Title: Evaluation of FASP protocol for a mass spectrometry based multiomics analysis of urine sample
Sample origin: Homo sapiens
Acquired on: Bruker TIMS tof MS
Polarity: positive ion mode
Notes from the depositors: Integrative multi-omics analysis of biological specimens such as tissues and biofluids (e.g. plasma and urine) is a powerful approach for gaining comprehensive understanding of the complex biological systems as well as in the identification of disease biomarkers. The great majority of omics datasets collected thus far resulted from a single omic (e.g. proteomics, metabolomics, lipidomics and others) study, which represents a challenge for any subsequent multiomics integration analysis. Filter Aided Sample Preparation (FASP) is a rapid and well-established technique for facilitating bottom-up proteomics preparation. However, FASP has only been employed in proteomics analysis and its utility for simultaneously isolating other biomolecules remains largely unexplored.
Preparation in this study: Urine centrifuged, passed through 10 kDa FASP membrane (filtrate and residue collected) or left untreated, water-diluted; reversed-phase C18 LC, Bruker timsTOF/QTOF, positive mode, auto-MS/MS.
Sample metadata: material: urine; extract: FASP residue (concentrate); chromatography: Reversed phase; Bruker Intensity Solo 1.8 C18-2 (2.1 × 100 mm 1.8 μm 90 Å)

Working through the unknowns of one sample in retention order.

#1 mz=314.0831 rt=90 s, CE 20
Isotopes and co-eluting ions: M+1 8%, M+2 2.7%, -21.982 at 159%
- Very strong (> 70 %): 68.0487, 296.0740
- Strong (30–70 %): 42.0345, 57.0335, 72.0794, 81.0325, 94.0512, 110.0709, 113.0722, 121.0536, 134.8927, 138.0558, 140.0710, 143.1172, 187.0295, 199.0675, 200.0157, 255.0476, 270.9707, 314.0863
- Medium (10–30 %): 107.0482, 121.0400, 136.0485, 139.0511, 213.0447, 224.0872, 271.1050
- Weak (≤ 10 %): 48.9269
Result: Best ion formula, uncertain: C11H17NNaO8+.

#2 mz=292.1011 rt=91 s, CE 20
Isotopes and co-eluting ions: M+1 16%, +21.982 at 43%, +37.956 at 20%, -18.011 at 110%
- Very strong (> 70 %): 43.0178 [C2H3O+]
- Strong (30–70 %): 55.0549 [C4H7+], 60.0444 [C2H6NO+]
- Medium (10–30 %): 41.0308, 55.0184 [C3H3O+], 57.0334 [C3H5O+], 58.9928, 61.0263, 67.0554, 70.0641 [C4H8N+], 70.0718, 72.0810 [C4H10N+], 79.0522, 83.0494 [C5H7O+], 90.0576, 99.0539, 104.0476, 110.0593 [C6H8NO+], 114.0998, 120.0632, 121.0288 [C7H5O2+], 142.1095, 157.0466, 159.0759, 160.0965 [C7H14NO3+], 164.1044, 172.0571, 175.0707, 196.0609, 197.0428 [C9H9O5+ (loss of C2H9NO3)], 199.0622, 201.0864, 215.1391, 219.0549, 228.0977, 232.0808 [C9H14NO6+ (loss of C2H4O2)]
Result: Best ion formula, uncertain: C11H18NO8+. Estimated probability 0.66.
Possible structures for C11H17NO8 [M+H]+ (probability): 5-N-Acetyl-2-deoxy-2,3-didehydro-neuraminic acid, CC(=O)NC1C(O)C=C(C(=O)O)OC1C(O)C(O)CO 46%; something else 54%

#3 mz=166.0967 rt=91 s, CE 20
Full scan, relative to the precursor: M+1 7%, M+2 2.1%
- Very strong (> 70 %): 43.0172 [C2H3O+], 124.0863 [C6H10N3+ (loss of C2H2O)]
- Strong (30–70 %): 67.0157, 70.0640 [C4H8N+ (loss of C4H4N2O)], 82.0528, 124.1108
- Medium (10–30 %): 42.0338 [C2H4N+], 56.0404, 83.0669, 95.0599 [C5H7N2+ (loss of C3H5NO)], 125.0919
- Weak (≤ 10 %): 144.1458
Result: Best ion formula, uncertain: C8H12N3O+. A better scan would help confirm this. Estimated probability 0.84.

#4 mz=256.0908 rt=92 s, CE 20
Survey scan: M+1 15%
- Very strong (> 70 %): 110.0711 [C5H8N3+]
- Strong (30–70 %): 41.0393 [C3H5+], 43.0175 [C2H3O+], 45.0328 [C2H5O+], 53.0385 [C4H5+], 55.0167, 55.0538 [C4H7+], 56.0495 [C3H6N+], 70.0279 [C3H4NO+], 83.0608 [C4H7N2+], 181.0614, 192.0732
- Medium (10–30 %): 42.0328 [C2H4N+], 44.0567, 46.0653 [C2H8N+], 51.0222 [C4H3+], 56.0120 [C2H2NO+], 57.0333 [C3H5O+], 61.0288 [C2H5O2+], 70.0649 [C4H8N+], 71.0355, 74.0059, 74.0317, 80.0497 [C5H6N+], 83.0494 [C5H7O+], 121.0278 [C7H5O2+], 126.0187 [C5H4NO3+], 131.0720 [C9H9N+•], 152.0832 [C9H12O2+•], 155.0847, 156.0783, 164.0804 [C8H10N3O+ (loss of C2H4O4)], 178.1186, 183.0736, 195.1115, 211.0696 [C9H11N2O4+ (loss of CH3NO)]
Result: Best ion formula, uncertain: C10H14N3O5+. A better scan would help confirm this. Estimated probability 0.90.

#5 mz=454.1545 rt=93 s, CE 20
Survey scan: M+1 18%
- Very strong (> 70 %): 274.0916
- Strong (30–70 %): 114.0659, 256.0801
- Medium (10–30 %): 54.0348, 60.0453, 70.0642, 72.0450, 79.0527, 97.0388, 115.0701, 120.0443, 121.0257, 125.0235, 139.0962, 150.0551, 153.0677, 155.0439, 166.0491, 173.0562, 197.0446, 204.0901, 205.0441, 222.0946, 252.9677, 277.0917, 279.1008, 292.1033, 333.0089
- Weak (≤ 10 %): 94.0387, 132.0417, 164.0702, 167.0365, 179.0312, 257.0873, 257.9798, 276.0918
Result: Best ion formula, uncertain: C17H28NO13+. A better scan would help confirm this.

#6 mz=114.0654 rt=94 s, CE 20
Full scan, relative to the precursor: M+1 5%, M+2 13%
- Very strong (> 70 %): 41.0388 [C3H5+ (loss of CH3N3O)], 44.0486 [C2H6N+ (loss of C2H2N2O)]
- Medium (10–30 %): 43.5159, 104.9364
Result: C4H8N3O+; most likely C4H7N3O as [M+H]+. No structure assigned. A better scan would help confirm this. Estimated probability 0.90.

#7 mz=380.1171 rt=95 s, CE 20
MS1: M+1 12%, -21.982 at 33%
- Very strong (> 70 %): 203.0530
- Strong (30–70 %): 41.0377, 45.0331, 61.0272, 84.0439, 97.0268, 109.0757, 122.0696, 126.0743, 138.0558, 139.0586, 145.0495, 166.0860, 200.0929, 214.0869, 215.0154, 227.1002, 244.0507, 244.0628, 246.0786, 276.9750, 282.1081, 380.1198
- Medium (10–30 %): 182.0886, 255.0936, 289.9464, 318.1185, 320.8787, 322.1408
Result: Low-mass fragments fit 166.0860 C9H12NO2+, 109.0757 C6H9N2+, 84.0439 C4H6NO+, 45.0331 C2H5O+. No confident formula. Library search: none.

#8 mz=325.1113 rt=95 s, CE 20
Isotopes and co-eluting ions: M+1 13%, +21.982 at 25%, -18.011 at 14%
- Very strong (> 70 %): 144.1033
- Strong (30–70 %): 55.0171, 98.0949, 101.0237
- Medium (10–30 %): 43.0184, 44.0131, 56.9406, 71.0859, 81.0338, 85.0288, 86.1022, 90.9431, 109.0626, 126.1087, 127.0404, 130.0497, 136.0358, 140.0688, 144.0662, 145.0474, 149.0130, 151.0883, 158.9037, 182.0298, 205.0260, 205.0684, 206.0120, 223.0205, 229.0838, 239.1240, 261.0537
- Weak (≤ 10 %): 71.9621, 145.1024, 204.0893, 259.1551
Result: Best ion formula, uncertain: C12H21O10+. Some main peaks are unassigned, so the spectrum may be mixed.

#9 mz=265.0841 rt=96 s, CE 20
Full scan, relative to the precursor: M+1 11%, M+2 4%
- Very strong (> 70 %): 56.0492 [C3H6N+]
- Strong (30–70 %): 86.0964 [C5H12N+]
- Medium (10–30 %): 44.0497 [C2H6N+], 134.0258 [C4H8NO2S+]
- Weak (≤ 10 %): 41.0379 [C3H5+], 43.0187, 45.0324 [C2H5O+], 53.0392 [C4H5+], 55.9343, 57.0333 [C3H5O+], 76.0383 [C2H6NO2+], 114.0355, 114.9571, 132.0745, 193.1180 [C7H17N2O4+ (loss of C2OS)]
Result: Best ion formula, uncertain: C9H17N2O5S+. Class: Carboxylic acids and derivatives. Estimated probability 0.70.

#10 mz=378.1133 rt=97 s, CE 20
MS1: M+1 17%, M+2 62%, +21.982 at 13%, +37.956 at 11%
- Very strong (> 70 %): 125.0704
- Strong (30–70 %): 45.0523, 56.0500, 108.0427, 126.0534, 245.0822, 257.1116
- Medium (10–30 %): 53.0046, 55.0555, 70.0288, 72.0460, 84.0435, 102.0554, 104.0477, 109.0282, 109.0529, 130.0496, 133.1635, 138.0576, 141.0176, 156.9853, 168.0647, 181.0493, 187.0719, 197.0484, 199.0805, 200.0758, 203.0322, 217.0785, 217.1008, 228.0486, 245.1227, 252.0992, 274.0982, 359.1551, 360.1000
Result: Low-mass fragments fit 168.0647 C8H10NO3+, 141.0176 C6H5O4+, 130.0496 C5H8NO3+, 125.0704 C6H9N2O+, 109.0282 C6H5O2+, 84.0435 C4H6NO+, 70.0288 C3H4NO+. No confident formula. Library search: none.

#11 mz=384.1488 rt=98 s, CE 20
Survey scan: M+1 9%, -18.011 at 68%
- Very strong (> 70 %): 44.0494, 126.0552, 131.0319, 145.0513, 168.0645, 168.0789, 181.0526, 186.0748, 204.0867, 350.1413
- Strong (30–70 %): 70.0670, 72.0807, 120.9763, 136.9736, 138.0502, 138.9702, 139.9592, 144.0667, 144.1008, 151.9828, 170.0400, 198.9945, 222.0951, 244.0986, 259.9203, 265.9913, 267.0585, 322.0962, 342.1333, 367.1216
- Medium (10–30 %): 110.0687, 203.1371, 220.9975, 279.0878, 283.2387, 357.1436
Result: Best ion formula, uncertain: C14H26NO11+.

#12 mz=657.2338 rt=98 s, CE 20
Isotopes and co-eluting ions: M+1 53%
- Very strong (> 70 %): 138.0571, 292.1024 [C11H18NO8+], 365.1023 [C9H21N2O13+]
- Strong (30–70 %): 55.0180 [C3H3O+], 60.0453, 61.0275 [C2H5O2+], 75.0476, 96.0457, 151.0368, 170.0346 [C11H6O2+•], 186.0727, 204.0853 [C8H14NO5+], 254.0870 [C8H16NO8+], 274.0935 [C14H14N2O4+•], 283.1115, 285.9749, 306.0923 [C12H18O9+•], 310.0422 [C12H10N2O8+•], 366.1056, 367.1393, 482.9689, 496.1866 [C16H34NO16+], 655.2681, 657.2349 [precursor]
- Medium (10–30 %): 73.0287 [C3H5O2+], 144.0663, 159.0753 [C6H11N2O3+], 167.0333 [C8H7O4+], 191.0598 [C13H7N2+], 202.0837, 215.0606, 253.0850 [C16H13O3+], 261.0773 [C17H11NO2+•], 308.0864, 419.0703, 479.1275
Result: Best ion formula, uncertain: C25H41N2O18+. Class: Organooxygen compounds. A better scan would help confirm this. Estimated probability 0.88.
Possible structures for C25H42N2O19 [M+H-H2O]+ (probability): 6'-SLN, CC(=O)NC1C(O)OC(CO)C(OC2OC(COC3(C(=O)O)CC(O)C(NC(C)=O)C(C(O)C(O)CO)O3)C(O)C(O)C2O)C1O 6%; Adgggg, CC(=O)NC1C(O)CC(OC2C(O)C(CO)OC(OC3C(O)C(CO)OC(O)C3NC(C)=O)C2O)(C(=O)O)OC1C(O)C(O)CO 5%; CC(=O)NC1C(O)CC(OCC2OC(OC3C(O)C(CO)OC(O)C3NC(C)=O)C(O)C(O)C2O)(C(=O)O)OC1C(O)C(O)CO 3%; something else 86%

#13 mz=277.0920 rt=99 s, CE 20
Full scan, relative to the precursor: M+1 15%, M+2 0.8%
- Very strong (> 70 %): 114.0663 [C4H8N3O+]
- Strong (30–70 %): 44.0493 [C2H6N+]
- Medium (10–30 %): 41.0385 [C3H5+], 42.0337 [C2H4N+], 43.0296, 45.0438, 69.0337 [C4H5O+], 72.0441 [C3H6NO+], 232.1158
- Weak (≤ 10 %): 43.0175 [C2H3O+], 46.0293 [CH4NO+], 57.0697 [C4H9+], 67.0605, 70.0667, 84.0796, 95.0288, 96.0441 [C5H6NO+], 98.0355, 125.0185, 130.0495 [C5H8NO3+], 144.0848, 159.0740, 168.0981, 184.0604 [C8H10NO4+ (loss of C4H3N3)], 187.0516, 204.0527, 214.1055, 233.1203, 259.0793, 261.1147
Result: Best ion formula, uncertain: C12H13N4O4+. Estimated probability 0.79.

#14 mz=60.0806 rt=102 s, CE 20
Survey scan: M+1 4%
- Very strong (> 70 %): 44.0499 [C2H6N+ (loss of CH4)]
- Medium (10–30 %): 44.0968, 45.0575
Result: Composition C3H10N+; not identified further. A better scan would help confirm this. Estimated probability 0.98.
Possible structures for C3H9N [M+H]+ (probability): Trimethylamine, CN(C)C 14%; Isopropylamine, CC(C)N 13%; Ethylmethylamine, CCNC 7%; Propylamine, CCCN 4%; something else 62%

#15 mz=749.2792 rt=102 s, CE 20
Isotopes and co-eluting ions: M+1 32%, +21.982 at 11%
- Very strong (> 70 %): 204.0862 [C8H14NO5+]
- Strong (30–70 %): 126.0561, 138.0552 [C7H8NO2+], 168.0623, 186.0764, 366.1363 [C24H18N2O2+•], 528.1884 [C20H34NO15+], 749.2830 [precursor]
- Medium (10–30 %): 81.0326 [C5H5O+], 114.0542 [C5H8NO2+], 144.0645 [C6H10NO3+], 145.0474, 192.0361, 214.0729 [C12H10N2O2+•], 230.1346, 233.0842, 243.1483 [C15H19N2O+], 244.0905, 270.1255, 274.0974 [C19H14O2+•], 283.9456, 293.2211 [C17H29N2O2+], 296.9552 [C3H5O16+], 298.9001, 334.0125, 366.0591 [C19H12NO7+], 407.2514 [C22H35N2O5+], 454.1504, 485.1300, 529.1873 [C19H33N2O15+], 539.6872, 546.1986 [C20H36NO16+], 601.7466, 657.2364, 682.7477, 731.3224
Result: C28H49N2O21+; most likely C28H48N2O21 as [M+H]+. No structure assigned. Class: Organooxygen compounds. Estimated probability 0.82.
Possible structures for C28H48N2O21 [M+H]+ (probability): beta-Galp-(1->3)-[beta-Galp-(1->4)-GlcpNAc-(1->6)]-GalpNAc, CC(=O)NC1C(OCC2OC(O)C(NC(C)=O)C(OC3OC(CO)C(O)C(O)C3O)C2O)OC(CO)C(OC2OC(CO)C(O)C(O)C2O)C1O 11%; CC(=O)NC1C(OCC2OC(OC3C(O)C(CO)OC(O)C3NC(C)=O)C(O)C(O)C2O)OC(CO)C(OC2OC(CO)C(O)C(O)C2O)C1O 7%; beta-Galp-(1->4)-GlcpNAc-(1->3)-Galp-(1->3)-GlcpNAc, CC(=O)NC1C(OC2C(O)C(CO)OC(OC3C(O)C(CO)OC(O)C3NC(C)=O)C2O)OC(CO)C(OC2OC(CO)C(O)C(O)C2O)C1O 5%; beta-Galp-(1->4)-GlcpNAc-(1->6)-Galp-(1->4)-GlcpNAc, CC(=O)NC1C(O)OC(CO)C(OC2OC(COC3OC(CO)C(OC4OC(CO)C(O)C(O)C4O)C(O)C3NC(C)=O)C(O)C(O)C2O)C1O 3%; something else 74%
